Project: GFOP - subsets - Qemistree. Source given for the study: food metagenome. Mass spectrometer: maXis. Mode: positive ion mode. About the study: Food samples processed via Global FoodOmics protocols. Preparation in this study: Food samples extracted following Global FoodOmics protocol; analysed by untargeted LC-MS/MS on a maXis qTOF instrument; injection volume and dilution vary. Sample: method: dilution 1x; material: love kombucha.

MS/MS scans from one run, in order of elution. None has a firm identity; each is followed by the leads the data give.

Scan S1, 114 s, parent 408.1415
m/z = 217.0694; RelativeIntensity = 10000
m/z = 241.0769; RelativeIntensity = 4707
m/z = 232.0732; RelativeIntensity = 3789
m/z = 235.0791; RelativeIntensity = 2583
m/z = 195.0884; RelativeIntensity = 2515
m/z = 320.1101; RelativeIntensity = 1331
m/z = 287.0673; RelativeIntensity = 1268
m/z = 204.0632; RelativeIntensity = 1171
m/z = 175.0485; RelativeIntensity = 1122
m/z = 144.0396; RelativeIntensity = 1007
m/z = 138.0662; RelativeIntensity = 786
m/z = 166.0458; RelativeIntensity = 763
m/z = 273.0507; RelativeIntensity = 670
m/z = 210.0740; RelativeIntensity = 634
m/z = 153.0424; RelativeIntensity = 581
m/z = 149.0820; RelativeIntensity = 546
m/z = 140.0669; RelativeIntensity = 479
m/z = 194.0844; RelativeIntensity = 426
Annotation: Fragments with one fitting formula: 149.0820 C7H9N4+, 138.0662 C6H8N3O+. No confident formula. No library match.

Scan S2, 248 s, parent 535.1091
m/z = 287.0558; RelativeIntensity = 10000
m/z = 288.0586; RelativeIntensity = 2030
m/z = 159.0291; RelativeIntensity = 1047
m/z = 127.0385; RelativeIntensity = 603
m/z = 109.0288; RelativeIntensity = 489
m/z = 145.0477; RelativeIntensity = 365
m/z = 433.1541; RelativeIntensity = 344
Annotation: [M+H]+ of C24H22O14; a weak lead is UNII-Y21Y84KXUM, O=C(O)CC(=O)OCC1OC(Oc2c(-c3ccc(O)cc3)oc3cc(O)cc(O)c3c2=O)C(O)C(O)C1O or something close to it.
Assigned peaks: 109.0288: C6H5O2+ | 127.0385: C6H7O3+ | 159.0291: C6H7O5+ | 287.0558: C15H11O6+
Ranked candidates for C24H22O14 [M+H]+: UNII-Y21Y84KXUM, O=C(O)CC(=O)OCC1OC(Oc2c(-c3ccc(O)cc3)oc3cc(O)cc(O)c3c2=O)C(O)C(O)C1O (0.67) | other (0.33)

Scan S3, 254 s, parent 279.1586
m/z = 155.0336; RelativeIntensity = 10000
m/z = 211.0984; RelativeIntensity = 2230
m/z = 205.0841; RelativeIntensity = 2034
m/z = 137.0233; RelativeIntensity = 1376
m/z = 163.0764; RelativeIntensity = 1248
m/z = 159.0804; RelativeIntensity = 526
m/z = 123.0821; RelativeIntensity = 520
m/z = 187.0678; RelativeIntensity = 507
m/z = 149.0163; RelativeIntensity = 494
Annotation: Candidate ion formulas, none certain: C16H23O4+ (score 0.23, explains 45%). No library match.

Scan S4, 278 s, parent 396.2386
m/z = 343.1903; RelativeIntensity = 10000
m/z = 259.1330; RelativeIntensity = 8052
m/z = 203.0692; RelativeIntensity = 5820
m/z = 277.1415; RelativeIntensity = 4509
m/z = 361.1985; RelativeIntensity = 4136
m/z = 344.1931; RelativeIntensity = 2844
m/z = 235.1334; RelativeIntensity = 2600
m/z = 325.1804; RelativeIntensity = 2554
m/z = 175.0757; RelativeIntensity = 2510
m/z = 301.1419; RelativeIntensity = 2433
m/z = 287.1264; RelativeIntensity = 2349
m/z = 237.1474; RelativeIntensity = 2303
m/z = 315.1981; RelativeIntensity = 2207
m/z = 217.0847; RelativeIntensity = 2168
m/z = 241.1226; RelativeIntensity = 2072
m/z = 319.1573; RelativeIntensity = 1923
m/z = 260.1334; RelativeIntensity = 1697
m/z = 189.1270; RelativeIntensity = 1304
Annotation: C21H34NO6+; most likely C21H30O6 as [M+NH4]+. No structure assigned.

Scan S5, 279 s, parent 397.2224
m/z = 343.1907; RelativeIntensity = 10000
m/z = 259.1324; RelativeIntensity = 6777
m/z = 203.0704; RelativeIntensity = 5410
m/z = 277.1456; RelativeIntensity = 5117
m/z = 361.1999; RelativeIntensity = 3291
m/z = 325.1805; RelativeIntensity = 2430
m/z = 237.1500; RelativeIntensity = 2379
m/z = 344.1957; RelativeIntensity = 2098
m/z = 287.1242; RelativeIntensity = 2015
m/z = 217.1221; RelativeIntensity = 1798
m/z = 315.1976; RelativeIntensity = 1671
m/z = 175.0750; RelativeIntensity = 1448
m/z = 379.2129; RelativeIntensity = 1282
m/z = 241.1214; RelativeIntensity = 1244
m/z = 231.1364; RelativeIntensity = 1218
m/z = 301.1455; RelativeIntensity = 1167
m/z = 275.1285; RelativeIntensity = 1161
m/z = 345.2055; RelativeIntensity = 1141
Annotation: C21H33O7+; most likely C21H32O7 as [M+H]+. No structure assigned.
Assigned peaks: 175.0750: C11H11O2+ | 203.0704: C12H11O3+ | 217.1221: C14H17O2+ | 325.1805: C21H25O3+ | 343.1907: C21H27O4+ | 361.1999: C21H29O5+ | 379.2129: C21H31O6+

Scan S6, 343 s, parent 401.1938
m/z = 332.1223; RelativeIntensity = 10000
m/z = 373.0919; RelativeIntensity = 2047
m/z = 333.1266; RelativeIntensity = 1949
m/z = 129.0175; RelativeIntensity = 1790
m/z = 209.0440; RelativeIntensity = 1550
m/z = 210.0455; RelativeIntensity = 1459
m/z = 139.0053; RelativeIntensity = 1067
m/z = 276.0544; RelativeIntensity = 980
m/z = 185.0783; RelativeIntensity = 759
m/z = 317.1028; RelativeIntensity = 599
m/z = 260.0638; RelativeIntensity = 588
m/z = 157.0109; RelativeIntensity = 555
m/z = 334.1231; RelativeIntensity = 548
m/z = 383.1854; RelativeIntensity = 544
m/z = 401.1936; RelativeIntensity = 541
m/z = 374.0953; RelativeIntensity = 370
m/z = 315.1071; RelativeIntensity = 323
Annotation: C21H30NaO6+; most likely C21H30O6 as [M+Na]+. No structure assigned. This ion alone may not settle the call.
Assigned peaks: 129.0175: C5H5O4+ | 157.0109: C4H6NaO5+ | 185.0783: C7H14NaO4+ | 209.0440: C10H9O5+ | 332.1223: C16H21NaO6+• | 401.1936: precursor

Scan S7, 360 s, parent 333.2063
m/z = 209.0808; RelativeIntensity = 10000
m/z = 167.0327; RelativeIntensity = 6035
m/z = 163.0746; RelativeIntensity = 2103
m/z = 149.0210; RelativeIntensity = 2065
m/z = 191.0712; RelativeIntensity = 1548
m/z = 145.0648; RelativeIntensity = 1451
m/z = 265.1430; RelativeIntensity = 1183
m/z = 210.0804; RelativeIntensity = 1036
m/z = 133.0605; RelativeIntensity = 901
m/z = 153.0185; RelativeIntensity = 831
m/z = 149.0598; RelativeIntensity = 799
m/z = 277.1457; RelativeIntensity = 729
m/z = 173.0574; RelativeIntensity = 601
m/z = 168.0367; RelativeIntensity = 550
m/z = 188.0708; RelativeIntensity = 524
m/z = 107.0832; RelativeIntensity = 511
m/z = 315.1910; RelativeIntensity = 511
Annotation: Ion formula probably C20H29O4+. This ion alone may not settle the call.
Assigned peaks: 145.0648: C10H9O+ | 149.0598: C9H9O2+ | 153.0185: C7H5O4+ | 163.0746: C10H11O2+ | 191.0712: C11H11O3+ | 209.0808: C11H13O4+ | 265.1430: C15H21O4+

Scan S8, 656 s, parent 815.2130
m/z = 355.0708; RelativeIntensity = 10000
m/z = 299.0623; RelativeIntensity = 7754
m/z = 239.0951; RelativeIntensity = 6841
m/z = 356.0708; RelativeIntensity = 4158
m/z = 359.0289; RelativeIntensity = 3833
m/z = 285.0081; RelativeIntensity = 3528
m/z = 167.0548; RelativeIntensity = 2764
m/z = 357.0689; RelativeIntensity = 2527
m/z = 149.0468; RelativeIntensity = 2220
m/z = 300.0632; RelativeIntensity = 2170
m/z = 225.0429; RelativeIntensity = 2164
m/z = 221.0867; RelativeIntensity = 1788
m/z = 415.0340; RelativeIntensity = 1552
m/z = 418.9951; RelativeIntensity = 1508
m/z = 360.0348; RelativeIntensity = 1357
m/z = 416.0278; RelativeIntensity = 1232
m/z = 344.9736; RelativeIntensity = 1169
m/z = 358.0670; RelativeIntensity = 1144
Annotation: Likely siloxane background ion.

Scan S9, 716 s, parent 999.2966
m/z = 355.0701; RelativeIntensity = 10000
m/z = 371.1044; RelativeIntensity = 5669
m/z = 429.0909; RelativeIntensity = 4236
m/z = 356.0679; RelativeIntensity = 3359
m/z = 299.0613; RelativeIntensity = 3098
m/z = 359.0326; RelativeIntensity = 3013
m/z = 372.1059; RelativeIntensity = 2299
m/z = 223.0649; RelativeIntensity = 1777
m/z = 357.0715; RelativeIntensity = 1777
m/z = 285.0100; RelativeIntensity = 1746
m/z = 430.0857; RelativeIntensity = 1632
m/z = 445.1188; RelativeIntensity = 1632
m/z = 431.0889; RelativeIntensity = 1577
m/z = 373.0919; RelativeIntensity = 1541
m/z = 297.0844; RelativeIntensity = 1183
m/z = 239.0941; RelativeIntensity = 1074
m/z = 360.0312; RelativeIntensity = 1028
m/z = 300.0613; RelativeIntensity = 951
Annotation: Likely siloxane background ion.
